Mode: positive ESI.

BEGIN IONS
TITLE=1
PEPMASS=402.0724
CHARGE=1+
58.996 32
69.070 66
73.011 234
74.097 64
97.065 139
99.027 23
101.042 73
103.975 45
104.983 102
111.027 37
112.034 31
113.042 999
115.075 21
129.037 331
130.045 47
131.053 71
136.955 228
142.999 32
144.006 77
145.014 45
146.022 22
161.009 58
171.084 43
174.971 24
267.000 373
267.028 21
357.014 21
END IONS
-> By mass alone: 97.065 C6H9O+, 74.097 C4H12N+, 69.070 C5H9+. Retention time: 9.6 min.

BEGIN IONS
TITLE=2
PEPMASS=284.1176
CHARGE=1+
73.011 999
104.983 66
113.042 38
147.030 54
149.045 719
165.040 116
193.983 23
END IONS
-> Unassigned. Retention time: 9.6 min.

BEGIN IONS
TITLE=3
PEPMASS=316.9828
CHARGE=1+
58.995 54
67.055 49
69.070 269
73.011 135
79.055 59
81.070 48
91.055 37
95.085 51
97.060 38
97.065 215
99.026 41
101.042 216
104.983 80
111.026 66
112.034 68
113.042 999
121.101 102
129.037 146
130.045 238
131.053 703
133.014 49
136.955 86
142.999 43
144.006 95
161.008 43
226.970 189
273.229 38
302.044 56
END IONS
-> By mass alone: 97.065 C6H9O+, 95.085 C7H11+, 79.055 C6H7+, 69.070 C5H9+. Retention time: 9.6 min.

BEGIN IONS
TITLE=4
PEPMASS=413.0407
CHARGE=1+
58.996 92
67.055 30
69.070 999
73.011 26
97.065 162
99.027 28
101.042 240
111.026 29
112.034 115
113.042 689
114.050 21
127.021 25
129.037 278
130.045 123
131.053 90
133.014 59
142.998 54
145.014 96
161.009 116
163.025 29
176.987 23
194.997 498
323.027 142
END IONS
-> By mass alone: 97.065 C6H9O+, 69.070 C5H9+. Formula candidates: C14H13N4O9S+ 0.17. Retention time: 9.6 min.

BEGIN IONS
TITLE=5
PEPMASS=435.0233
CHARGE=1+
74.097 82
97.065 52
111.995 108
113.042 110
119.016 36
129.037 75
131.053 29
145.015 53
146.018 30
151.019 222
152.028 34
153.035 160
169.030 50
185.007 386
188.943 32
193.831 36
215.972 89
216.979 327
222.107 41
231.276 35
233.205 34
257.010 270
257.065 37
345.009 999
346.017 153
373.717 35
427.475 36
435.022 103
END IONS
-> By mass alone: 97.065 C6H9O+, 74.097 C4H12N+. Retention time: 9.6 min.

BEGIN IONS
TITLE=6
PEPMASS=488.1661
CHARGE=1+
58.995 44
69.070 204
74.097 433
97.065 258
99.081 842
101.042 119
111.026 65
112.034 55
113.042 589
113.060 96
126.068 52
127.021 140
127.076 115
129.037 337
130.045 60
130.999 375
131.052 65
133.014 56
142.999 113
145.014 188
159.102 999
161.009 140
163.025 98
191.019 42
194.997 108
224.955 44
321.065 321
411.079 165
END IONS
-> By mass alone: 159.102 C8H15O3+, 127.076 C7H11O2+, 113.060 C6H9O2+, 99.081 C6H11O+, 97.065 C6H9O+, 74.097 C4H12N+, 69.070 C5H9+. Retention time: 9.6 min.

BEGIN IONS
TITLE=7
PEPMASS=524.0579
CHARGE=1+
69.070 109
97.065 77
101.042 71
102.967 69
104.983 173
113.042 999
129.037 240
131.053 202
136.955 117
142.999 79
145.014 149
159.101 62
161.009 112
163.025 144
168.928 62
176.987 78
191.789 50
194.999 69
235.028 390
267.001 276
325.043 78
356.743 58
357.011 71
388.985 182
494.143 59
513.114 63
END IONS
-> By mass alone: 97.065 C6H9O+, 69.070 C5H9+. Retention time: 9.6 min.

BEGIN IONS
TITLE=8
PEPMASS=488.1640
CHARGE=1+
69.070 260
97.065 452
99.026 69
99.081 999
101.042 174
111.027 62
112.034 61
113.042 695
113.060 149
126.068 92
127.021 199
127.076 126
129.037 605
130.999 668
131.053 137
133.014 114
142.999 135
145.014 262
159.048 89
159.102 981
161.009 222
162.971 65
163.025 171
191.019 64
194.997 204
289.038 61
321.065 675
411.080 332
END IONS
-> By mass alone: 159.102 C8H15O3+, 127.076 C7H11O2+, 113.060 C6H9O2+, 99.081 C6H11O+, 97.065 C6H9O+, 69.070 C5H9+. Retention time: 9.7 min.

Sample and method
Instrument: Q Exactive
Study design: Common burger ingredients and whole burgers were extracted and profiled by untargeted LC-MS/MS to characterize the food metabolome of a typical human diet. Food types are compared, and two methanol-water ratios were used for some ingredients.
Sample metadata: extract: methanol-water 4:1; method: reverse phase C18, positive ESI, Q Exactive; material: Onions
Project: Burger ingredients common human diet
Tags: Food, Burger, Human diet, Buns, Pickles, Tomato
